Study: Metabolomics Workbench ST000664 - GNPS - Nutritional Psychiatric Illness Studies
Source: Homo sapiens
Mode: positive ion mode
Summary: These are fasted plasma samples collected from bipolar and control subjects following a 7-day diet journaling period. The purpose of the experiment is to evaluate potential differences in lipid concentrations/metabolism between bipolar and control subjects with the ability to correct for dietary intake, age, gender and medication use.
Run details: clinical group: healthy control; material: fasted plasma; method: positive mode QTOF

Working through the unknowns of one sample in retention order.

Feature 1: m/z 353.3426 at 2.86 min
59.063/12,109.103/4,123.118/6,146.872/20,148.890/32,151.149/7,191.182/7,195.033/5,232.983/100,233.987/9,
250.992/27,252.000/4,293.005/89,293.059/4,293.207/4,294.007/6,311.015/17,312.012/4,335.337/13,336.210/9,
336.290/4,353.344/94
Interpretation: Low-mass fragments fit 151.149 C11H19+, 123.118 C9H15+. No formula scored well. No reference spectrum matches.

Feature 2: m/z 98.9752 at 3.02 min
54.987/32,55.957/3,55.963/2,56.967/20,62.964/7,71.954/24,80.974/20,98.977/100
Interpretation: Likely inorganic or metal-containing ion. Confidence 0.80.

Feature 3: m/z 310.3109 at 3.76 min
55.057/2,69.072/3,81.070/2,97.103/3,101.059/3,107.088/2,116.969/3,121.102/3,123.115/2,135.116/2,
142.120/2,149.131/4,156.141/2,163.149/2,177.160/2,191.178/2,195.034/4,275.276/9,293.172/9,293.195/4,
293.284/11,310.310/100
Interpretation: Ion formula C20H40NO+; adduct and structure open. This scan alone may not settle the call.

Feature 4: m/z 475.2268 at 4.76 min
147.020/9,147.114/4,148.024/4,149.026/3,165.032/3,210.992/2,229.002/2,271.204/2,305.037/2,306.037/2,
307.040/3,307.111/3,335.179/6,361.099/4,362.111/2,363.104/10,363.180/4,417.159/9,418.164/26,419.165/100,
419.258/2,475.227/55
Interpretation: Neutral losses: C4H8 to 419.165. Formula candidates: C25H35N2O5S+ (score 0.11, explains 77%). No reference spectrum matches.

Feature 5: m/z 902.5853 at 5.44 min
339.292/6 = C21H39O3+,625.520/100 = C39H70NaO4+,885.550/16,902.577/11 = precursor
Interpretation: Tentative composition C45H85NNaO15+. This ion alone may not settle the call. Confidence 0.79.

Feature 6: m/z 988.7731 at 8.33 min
280.261/4,282.279/51 = C18H36NO+,308.296/37 = C20H38NO+,530.543/4,583.505/13,583.539/3,609.519/21,609.545/7 = C38H73O5+,611.541/3 = C41H71O3+,628.646/3,
646.648/14,722.524/4,748.530/5 = C43H75NO7P+,794.596/5,794.626/5,815.693/10 = C48H96O7P+ (loss of C11H11NO),837.708/4,839.711/3,928.664/3,930.755/3,
970.774/12,988.771/100 = precursor
Interpretation: Tentative composition C59H107NO8P+. Confidence 0.65.
Ranked candidates for C59H106NO8P [M+H]+: CCC=CCC=CCC=CCC=CCC=CCCCCCC(=O)OC(COC=CCCCCCCCCCCCCCC)COP(=O)(O)OCCNC(=O)CCCCCCCCCCCCCCC (0.04); CCC=CCC=CCC=CCCCCCCCCCC(=O)OC(COC=CCCCCCCC=CCC=CCCCCC)COP(=O)(O)OCCNC(=O)CCCCCCCCCCCCCCC (0.04); CCC=CCC=CCC=CCC=CCCCCCCC(=O)OC(COC=CCCCCCCCCC=CCCCCCC)COP(=O)(O)OCCNC(=O)CCCCCCCCCCCCCCC (0.04); CCC=CCC=CCC=CCC=CCCCCC(=O)OC(COC=CCCCCCCCCC=CCCCCCCCC)COP(=O)(O)OCCNC(=O)CCCCCCCCCCCCCCC (0.04); CCC=CCC=CCC=CCC=CCC=CCCCCCCCC(=O)OC(COC=CCCCCCCCCCCCC)COP(=O)(O)OCCNC(=O)CCCCCCCCCCCCCCC (0.04); something else (0.80)

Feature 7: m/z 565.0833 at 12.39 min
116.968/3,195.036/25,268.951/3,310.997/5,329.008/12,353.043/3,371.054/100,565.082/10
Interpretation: Formula candidates: C27H22N2O8PS+ (score 0.13, explains 100%). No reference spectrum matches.

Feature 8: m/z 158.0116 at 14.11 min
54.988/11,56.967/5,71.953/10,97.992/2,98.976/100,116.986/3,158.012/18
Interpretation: Likely inorganic or metal-containing ion. Confidence 0.80.

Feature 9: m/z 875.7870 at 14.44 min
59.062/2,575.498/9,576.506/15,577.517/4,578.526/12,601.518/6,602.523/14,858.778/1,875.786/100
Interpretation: Tentative composition C55H104NO6+. The selected precursor is its M+1 isotope peak.
